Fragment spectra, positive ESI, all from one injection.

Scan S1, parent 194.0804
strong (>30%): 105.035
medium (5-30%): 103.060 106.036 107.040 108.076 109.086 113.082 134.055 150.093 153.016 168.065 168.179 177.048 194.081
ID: Best ion formula, uncertain: C10H12NO3+. Likely class: Benzene and substituted derivatives. RT 3.5 min.

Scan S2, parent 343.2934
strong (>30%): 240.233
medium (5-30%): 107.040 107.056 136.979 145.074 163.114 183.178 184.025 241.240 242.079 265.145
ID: Best ion formula, uncertain: C19H39N2O3+. RT 4.9 min.

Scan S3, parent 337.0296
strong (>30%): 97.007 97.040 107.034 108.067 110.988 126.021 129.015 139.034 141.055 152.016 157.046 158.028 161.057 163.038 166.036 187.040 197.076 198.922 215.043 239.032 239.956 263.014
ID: Best ion formula, uncertain: C14H13N2O4S2+. This scan alone may not settle the call. RT 4.1 min.

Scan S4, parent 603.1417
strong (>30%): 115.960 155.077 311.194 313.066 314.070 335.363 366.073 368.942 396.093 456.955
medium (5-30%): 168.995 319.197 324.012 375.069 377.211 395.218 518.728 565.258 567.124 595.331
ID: The ion is C30H28NaO12+. This ion alone may not settle the call. RT 4.0 min.

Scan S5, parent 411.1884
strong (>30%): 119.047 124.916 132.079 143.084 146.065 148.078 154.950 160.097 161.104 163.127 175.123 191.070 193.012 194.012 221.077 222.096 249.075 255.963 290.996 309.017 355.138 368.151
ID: [M+H]+ of C23H26N2O5; probably CC1(C)CC(=O)c2c(O)cc(OCC(=O)N3CCN(c4ccccc4)CC3)cc2O1 or a near isomer. Some main peaks are unassigned, so the spectrum may be mixed. RT 5.8 min.

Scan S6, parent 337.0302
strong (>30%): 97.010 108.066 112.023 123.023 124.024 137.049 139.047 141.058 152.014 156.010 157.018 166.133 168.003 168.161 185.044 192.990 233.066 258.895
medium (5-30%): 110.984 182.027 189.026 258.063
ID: Best ion formula, uncertain: C14H13N2O4S2+. RT 3.9 min.
Chance of each structure: O=C(Cc1cccs1)NC1C(=O)N2C3=C(COC3=O)CSC12 as [M+H]+: 0.38; O=C(Cc1cccs1)NC1C(=O)N2C(C(=O)O)=C(CO)CSC12 as [M+H-H2O]+: 0.03; other: 0.59

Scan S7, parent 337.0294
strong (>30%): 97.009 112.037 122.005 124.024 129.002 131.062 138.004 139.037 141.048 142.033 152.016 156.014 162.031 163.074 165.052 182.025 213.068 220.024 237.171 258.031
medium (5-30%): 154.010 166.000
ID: Best ion formula, uncertain: C14H13N2O4S2+. This scan alone may not settle the call. RT 3.9 min.

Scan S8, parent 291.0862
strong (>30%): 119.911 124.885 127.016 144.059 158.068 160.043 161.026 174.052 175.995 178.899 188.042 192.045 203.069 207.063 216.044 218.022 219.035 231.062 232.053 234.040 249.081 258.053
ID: Likely formula C15H14O6 ([M+H]+, ion C15H15O6+). Some main peaks are unassigned, so the spectrum may be mixed. RT 3.9 min.

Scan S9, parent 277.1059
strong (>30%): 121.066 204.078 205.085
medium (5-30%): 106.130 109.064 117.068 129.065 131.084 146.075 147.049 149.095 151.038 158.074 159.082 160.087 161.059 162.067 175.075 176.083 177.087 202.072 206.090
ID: Best ion formula, uncertain: C15H17O5+. RT 4.7 min.
Chance of each structure for C15H16O5 [M+H]+: 2-(4-ethyl-7-methyl-2-oxochromen-5-yl)oxypropanoic acid, CCc1cc(=O)oc2cc(C)cc(OC(C)C(=O)O)c12: 0.20; 2-(3,4,7-trimethyl-2-oxochromen-5-yl)oxypropanoic acid, Cc1cc(OC(C)C(=O)O)c2c(C)c(C)c(=O)oc2c1: 0.11; 2-(4-ethyl-8-methyl-2-oxochromen-7-yl)oxypropanoic acid, CCc1cc(=O)oc2c(C)c(OC(C)C(=O)O)ccc12: 0.04; other: 0.65

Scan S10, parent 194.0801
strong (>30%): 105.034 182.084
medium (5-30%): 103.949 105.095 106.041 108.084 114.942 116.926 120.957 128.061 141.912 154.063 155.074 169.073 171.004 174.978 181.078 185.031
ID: Best ion formula, uncertain: C10H12NO3+. Some main peaks are unassigned, so the spectrum may be mixed. RT 3.6 min.

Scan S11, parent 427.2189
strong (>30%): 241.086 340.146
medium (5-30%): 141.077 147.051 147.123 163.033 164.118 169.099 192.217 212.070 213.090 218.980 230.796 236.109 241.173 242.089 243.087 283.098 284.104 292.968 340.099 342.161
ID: [M+H]+ of C24H30N2O5; a weak lead is Cc1oc2cc3oc(=O)c(CCC(=O)NCCCN4CCOCC4)c(C)c3cc2c1C or something close to it. RT 4.2 min.
Chance of each structure for C24H30N2O5 [M+H]+: Cc1oc2cc3oc(=O)c(CCC(=O)NCCCN4CCOCC4)c(C)c3cc2c1C: 0.21; Cc1coc2c(C)c3oc(=O)c(CCC(=O)NCCCN4CCOCC4)c(C)c3cc12: 0.04; other: 0.75

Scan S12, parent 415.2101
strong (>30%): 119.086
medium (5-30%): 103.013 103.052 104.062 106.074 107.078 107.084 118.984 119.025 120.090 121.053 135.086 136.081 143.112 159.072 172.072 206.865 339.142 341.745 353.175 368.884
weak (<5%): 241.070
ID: Best ion formula, uncertain: C22H32NaO6+. RT 5.4 min.

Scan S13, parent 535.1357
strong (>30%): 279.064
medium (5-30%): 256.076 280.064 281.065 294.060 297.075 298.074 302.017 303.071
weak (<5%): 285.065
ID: Tentative formulas, best first: C25H28O11P+ (97% of fragment height). RT 5.0 min.

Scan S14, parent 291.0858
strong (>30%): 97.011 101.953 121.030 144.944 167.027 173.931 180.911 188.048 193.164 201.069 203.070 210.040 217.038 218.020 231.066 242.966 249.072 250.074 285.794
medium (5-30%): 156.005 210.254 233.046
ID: Best ion formula, uncertain: C15H15O6+. Some main peaks are unassigned, so the spectrum may be mixed. RT 4.2 min.

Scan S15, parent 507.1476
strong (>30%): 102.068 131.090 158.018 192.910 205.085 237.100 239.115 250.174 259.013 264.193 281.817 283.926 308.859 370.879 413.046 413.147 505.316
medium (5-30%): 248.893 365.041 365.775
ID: Unassigned. RT 5.1 min.

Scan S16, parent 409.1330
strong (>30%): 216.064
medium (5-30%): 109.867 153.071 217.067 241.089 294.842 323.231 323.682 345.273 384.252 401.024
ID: Tentative formulas, best first: C16H25O12+ (46% of fragment height). RT 3.3 min.

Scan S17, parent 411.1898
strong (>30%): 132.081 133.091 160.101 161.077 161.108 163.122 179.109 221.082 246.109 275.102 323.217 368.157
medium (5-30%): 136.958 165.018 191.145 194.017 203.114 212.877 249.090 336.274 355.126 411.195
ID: Tentatively CC1(C)CC(=O)c2c(O)cc(OCC(=O)N3CCN(c4ccccc4)CC3)cc2O1 (C23H26N2O5, [M+H]+). Likely class: Diazinanes. RT 5.7 min.
Chance of each structure for C23H26N2O5 [M+H]+: CC1(C)CC(=O)c2c(O)cc(OCC(=O)N3CCN(c4ccccc4)CC3)cc2O1: 0.54; other: 0.46

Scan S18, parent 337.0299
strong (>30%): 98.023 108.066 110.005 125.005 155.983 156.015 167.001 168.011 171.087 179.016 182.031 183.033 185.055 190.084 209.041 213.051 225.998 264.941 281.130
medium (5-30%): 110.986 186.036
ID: Likely formula C14H12N2O4S2 ([M+H]+, ion C14H13N2O4S2+). RT 3.9 min.
Chance of each structure for C14H12N2O4S2 [M+H]+: O=C(Cc1cccs1)NC1C(=O)N2C3=C(COC3=O)CSC12: 0.46; Cc1ccc(SSc2ccc(C)cc2[N+](=O)[O-])c([N+](=O)[O-])c1: 0.04; other: 0.50

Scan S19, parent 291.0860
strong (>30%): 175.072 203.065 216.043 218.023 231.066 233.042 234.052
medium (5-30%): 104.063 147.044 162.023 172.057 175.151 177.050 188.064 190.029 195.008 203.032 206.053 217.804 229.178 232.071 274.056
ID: [M+H]+ of C15H14O6; probably Fonsecin, COc1cc(O)cc2cc3c(c(O)c12)C(=O)CC(C)(O)O3 or a near isomer. Some main peaks are unassigned, so the spectrum may be mixed. RT 3.9 min.

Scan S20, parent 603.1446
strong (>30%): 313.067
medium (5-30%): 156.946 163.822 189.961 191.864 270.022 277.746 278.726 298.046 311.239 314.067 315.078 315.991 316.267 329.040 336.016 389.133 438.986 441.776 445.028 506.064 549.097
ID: [2M+Na]+ of C15H14O6; a weak lead is Fonsecin, COc1cc(O)cc2cc3c(c(O)c12)C(=O)CC(C)(O)O3 or something close to it. This ion alone may not settle the call. RT 4.1 min.

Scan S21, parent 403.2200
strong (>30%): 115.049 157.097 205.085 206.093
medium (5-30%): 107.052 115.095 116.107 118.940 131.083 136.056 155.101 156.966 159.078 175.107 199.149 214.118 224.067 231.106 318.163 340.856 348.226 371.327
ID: Tentatively CCc1cc(=O)oc2c(C)c(OC(C)C(=O)N(C(=O)NC(C)C)C(C)C)ccc12 (C22H30N2O5, [M+H]+). RT 5.4 min.
Chance of each structure for C22H30N2O5 [M+H]+: CCc1cc(=O)oc2c(C)c(OC(C)C(=O)N(C(=O)NC(C)C)C(C)C)ccc12: 0.51; other: 0.49

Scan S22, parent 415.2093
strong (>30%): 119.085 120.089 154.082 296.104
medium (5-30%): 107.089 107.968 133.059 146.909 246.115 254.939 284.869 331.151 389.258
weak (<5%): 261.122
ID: Best ion formula, uncertain: C24H31O6+. This scan alone may not settle the call. Some main peaks are unassigned, so the spectrum may be mixed. RT 5.4 min.

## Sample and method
Instrument: maXis
Method: Bruker maXis qTOF, positive ESI, C18 reversed phase LC-MS/MS
Run type: standard
Data set: NIH Natural Products Library
